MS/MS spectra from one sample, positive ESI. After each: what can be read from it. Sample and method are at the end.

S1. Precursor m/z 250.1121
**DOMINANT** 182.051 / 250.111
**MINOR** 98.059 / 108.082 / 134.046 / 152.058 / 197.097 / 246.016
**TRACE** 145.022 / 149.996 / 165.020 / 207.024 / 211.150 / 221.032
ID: Ion formula C11H16N5S+; adduct and structure open. This scan alone may not settle the call. RT 3.1 min.

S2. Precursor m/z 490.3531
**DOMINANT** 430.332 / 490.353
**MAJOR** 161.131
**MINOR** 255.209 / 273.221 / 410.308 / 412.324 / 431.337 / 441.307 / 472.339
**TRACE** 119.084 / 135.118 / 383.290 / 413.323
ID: Likely formula C29H47NO5 ([M+H]+, ion C29H48NO5+). Class: Steroids and steroid derivatives. Estimated probability 0.90. RT 3.2 min.
Structure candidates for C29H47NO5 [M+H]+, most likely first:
- CC(=O)OC1CC(CO)CNC12OC1CC3C4CCC5CC(O)CCC5(C)C4CCC3(C)C1C2C (in silico) (15%)
- CC(=O)OC1CCC2(C)C(CCC3C2CCC2(C)C3CC3OC4(NCC(CO)CC4O)C(C)C32)C1 (in silico) (3%)
- none of these (82%)
Annotated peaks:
- 490.353: precursor
- 472.339: C29H46NO4+ (H2O lost)
- 430.332: C27H44NO3+ (C2H4O2 lost)
- 413.323: C24H45O5+ (C5H3N lost)
- 273.221: C19H29O+
- 255.209: C19H27+
- 135.118: C10H15+
- 119.084: C9H11+

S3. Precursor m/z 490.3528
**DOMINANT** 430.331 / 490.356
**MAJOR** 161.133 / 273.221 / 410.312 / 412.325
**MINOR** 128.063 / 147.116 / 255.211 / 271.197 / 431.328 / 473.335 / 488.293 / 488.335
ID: Losses from the precursor: C2H4O2 to 430.331. Fragments with one fitting formula: 147.116 C11H15+. No formula scored well. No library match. RT 3.2 min.

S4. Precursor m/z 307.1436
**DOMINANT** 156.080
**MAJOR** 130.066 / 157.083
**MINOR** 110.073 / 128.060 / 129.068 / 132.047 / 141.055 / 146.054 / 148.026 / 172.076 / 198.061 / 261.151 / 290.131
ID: Likely formula C19H18N2O2 ([M+H]+, ion C19H19N2O2+). Some main peaks are unassigned, so the spectrum may be mixed. RT 3.2 min.

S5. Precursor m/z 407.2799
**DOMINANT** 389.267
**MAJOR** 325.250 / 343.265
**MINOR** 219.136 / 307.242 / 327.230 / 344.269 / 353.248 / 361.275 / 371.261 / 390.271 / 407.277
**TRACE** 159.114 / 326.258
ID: Likely formula C24H38O5 ([M+H]+, ion C24H39O5+). Estimated probability 0.82. RT 3.2 min.
Annotated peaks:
- 407.277: precursor
- 389.267: C24H37O4+ (H2O lost)
- 353.248: C24H33O2+ (3 H2O lost)
- 327.230: C22H31O2+ (C2H8O3 lost)
- 325.250: C23H33O+ (CH6O4 lost)
- 307.242: C23H31+
- 219.136: C14H19O2+

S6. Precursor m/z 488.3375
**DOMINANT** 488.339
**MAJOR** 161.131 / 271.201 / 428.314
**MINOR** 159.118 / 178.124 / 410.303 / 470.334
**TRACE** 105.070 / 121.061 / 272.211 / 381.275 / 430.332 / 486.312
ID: Ion formula C29H46NO5+; adduct and structure open. This scan alone may not settle the call. RT 3.2 min.

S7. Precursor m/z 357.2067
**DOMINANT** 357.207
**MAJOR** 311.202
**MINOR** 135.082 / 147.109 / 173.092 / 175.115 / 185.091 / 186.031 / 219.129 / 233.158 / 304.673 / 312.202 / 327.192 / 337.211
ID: Ion formula probably C22H29O4+. Some main peaks are unassigned, so the spectrum may be mixed. RT 3.2 min.

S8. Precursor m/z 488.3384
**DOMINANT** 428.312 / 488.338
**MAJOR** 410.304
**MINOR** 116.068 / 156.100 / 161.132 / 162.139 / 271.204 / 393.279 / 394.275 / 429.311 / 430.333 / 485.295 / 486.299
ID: Ion formula probably C29H46NO5+. RT 3.2 min.

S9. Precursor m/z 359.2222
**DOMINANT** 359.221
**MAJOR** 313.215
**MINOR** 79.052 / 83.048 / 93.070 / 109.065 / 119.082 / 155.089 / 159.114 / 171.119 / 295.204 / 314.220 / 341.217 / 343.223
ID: Ion formula C22H31O4+; adduct and structure open. RT 3.3 min.

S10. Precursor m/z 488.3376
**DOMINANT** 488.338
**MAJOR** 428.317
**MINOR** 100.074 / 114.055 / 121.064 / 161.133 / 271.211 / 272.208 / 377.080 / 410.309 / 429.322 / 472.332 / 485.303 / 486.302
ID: Ion formula probably C29H46NO5+. RT 3.3 min.

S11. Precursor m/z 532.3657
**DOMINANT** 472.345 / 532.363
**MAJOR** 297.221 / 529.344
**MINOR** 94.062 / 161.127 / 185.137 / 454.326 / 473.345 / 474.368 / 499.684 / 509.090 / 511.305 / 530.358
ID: Losses from the precursor: C2H4O2 to 472.345. No formula scored well. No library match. RT 3.3 min.

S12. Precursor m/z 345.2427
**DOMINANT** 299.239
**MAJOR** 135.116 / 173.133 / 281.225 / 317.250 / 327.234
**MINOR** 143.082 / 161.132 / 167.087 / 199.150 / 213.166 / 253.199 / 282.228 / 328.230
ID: Ion formula C22H33O3+; adduct and structure open. This scan alone may not settle the call. RT 3.4 min.

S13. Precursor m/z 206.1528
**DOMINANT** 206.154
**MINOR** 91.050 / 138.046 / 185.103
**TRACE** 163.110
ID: Ion formula C13H20NO+; adduct and structure open. This scan alone may not settle the call. RT 3.4 min.

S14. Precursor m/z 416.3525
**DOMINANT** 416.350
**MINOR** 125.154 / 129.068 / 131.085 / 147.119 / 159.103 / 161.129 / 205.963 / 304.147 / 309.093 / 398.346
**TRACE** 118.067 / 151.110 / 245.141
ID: Ion formula probably C27H46NO2+. RT 3.4 min.

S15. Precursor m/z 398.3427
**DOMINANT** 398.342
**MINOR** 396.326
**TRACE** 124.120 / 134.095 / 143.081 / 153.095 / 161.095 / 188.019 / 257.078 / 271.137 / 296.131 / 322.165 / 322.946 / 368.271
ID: Ion formula probably C27H44NO+. This scan alone may not settle the call. RT 3.4 min.

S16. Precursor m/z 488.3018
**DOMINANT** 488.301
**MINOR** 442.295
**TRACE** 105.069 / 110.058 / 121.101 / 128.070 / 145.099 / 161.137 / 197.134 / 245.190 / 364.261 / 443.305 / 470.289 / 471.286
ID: Ion formula probably C28H42NO6+. Estimated probability 0.57. RT 3.4 min.
Annotated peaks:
- 488.301: precursor
- 470.289: C28H40NO5+ (H2O lost)
- 443.305: C27H41NO4+•
- 442.295: C27H40NO4+ (CH2O2 lost)
- 245.190: C17H25O+
- 128.070: C6H10NO2+
- 121.101: C9H13+
- 105.069: C8H9+

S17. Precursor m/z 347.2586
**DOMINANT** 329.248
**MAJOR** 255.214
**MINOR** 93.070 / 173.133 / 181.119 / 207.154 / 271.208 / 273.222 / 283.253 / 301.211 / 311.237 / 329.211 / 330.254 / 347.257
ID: Ion formula probably C22H35O3+. RT 3.4 min.

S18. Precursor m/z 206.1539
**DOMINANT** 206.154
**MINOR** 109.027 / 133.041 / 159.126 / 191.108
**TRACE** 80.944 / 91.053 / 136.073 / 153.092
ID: Ion formula C13H20NO+; adduct and structure open. This scan alone may not settle the call. RT 3.4 min.

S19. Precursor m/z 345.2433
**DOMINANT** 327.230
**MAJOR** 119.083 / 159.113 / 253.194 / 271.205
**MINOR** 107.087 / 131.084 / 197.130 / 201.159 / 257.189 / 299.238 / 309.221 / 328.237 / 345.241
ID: Ion formula C22H33O3+; adduct and structure open. This scan alone may not settle the call. Estimated probability 0.94. RT 3.5 min.
Annotated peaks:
- 345.241: precursor
- 328.237: C22H32O2+•
- 327.230: C22H31O2+ (H2O lost)
- 309.221: C22H29O+ (2 H2O lost)
- 271.205: C19H27O+ (C3H6O2 lost)
- 257.189: C18H25O+ (C4H8O2 lost)
- 253.194: C19H25+ (C3H8O3 lost)

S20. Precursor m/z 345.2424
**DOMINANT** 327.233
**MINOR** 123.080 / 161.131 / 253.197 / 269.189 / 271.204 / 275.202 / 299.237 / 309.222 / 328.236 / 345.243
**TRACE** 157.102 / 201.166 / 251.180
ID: Ion formula C22H33O3+; adduct and structure open. This scan alone may not settle the call. Estimated probability 0.95. RT 3.5 min.
Annotated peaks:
- 345.243: precursor
- 327.233: C22H31O2+ (H2O lost)
- 309.222: C22H29O+ (2 H2O lost)
- 299.237: C21H31O+ (CH2O2 lost)
- 275.202: C18H27O2+ (C4H6O lost)
- 271.204: C19H27O+ (C3H6O2 lost)
- 269.189: C19H25O+ (C3H8O2 lost)
- 251.180: C19H23+ (C3H10O3 lost)
- 161.131: C12H17+
- 123.080: C8H11O+

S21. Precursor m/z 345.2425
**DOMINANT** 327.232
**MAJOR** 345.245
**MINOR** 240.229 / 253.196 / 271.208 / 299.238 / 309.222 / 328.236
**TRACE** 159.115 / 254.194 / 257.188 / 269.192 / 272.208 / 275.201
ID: Ion formula C22H33O3+; adduct and structure open. This scan alone may not settle the call. Estimated probability 0.96. RT 3.5 min.
Annotated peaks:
- 345.245: precursor
- 327.232: C22H31O2+ (H2O lost)
- 309.222: C22H29O+ (2 H2O lost)
- 299.238: C21H31O+ (CH2O2 lost)
- 275.201: C18H27O2+ (C4H6O lost)
- 257.188: C18H25O+ (C4H8O2 lost)
- 253.196: C19H25+ (C3H8O3 lost)

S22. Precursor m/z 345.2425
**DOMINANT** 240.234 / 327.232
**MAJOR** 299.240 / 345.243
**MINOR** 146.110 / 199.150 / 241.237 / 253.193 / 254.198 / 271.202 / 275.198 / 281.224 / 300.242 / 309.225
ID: Ion formula C22H33O3+; adduct and structure open. This scan alone may not settle the call. RT 3.5 min.

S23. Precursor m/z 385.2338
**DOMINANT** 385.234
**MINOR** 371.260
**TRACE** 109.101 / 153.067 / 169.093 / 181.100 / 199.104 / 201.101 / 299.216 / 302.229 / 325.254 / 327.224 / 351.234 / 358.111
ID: Ion formula probably C22H34NaO4+. Another ion of the same compound would help confirm this. RT 3.5 min.

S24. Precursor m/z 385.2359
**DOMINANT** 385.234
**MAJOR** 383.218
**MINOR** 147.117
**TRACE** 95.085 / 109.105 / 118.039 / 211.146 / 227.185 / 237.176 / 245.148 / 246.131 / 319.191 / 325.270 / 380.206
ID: Ion formula C24H33O4+; adduct and structure open. This scan alone may not settle the call. RT 3.5 min.

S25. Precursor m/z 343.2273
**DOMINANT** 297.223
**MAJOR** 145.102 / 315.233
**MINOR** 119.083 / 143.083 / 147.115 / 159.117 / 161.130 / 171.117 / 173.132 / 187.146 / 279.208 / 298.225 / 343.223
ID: Ion formula C22H31O3+; adduct and structure open. RT 3.6 min.

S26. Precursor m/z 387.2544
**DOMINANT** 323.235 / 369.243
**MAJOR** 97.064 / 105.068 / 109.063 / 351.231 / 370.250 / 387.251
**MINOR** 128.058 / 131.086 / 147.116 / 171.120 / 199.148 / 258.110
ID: Likely formula C24H34O4 ([M+H]+, ion C24H35O4+). Class: Steroids and steroid derivatives. This scan alone may not settle the call. Estimated probability 0.84. RT 3.6 min.
Structure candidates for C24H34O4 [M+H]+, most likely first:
- 3,12-Dioxochol-4-en-24-oic Acid, CC(CCC(=O)O)C1CCC2C3CCC4=CC(=O)CCC4(C)C3CC(=O)C12C (37%)
- 7,12-Dioxochol-5-en-24-oic Acid, CC(CCC(=O)O)C1CCC2C3C(=O)C=C4CCCCC4(C)C3CC(=O)C12C (3%)
- none of these (60%)
Annotated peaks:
- 387.251: precursor
- 370.250: C24H34O3+•
- 369.243: C24H33O3+ (H2O lost)
- 351.231: C24H31O2+ (2 H2O lost)
- 323.235: C23H31O+ (CH2O2 + H2O lost)
- 199.148: C15H19+
- 147.116: C11H15+
- 131.086: C10H11+
- 97.064: C6H9O+

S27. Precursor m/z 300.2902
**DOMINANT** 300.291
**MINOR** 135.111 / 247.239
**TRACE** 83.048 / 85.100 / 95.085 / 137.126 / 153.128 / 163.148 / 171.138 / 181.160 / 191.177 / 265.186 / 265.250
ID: Ion formula probably C18H38NO2+. RT 3.6 min.

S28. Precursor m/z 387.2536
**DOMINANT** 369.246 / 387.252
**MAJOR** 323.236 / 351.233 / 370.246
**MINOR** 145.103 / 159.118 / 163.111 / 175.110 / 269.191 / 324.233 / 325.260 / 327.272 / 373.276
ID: Ion formula probably C24H35O4+. RT 3.7 min.

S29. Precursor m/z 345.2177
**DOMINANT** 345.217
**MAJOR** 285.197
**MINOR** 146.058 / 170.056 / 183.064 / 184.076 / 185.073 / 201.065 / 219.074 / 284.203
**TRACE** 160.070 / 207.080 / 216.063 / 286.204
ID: Losses from the precursor: C2H4O2 to 285.197. No formula scored well. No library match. RT 3.7 min.

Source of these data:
Source: Homo sapiens
Mass spectrometer: maXis
Study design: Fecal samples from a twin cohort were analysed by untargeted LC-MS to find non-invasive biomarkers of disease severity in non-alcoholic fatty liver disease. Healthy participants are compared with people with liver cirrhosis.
Clinical group: healthy
Extract: methanol-water (1:1)
Material: feces
Method: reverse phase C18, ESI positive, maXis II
Dataset: twin study
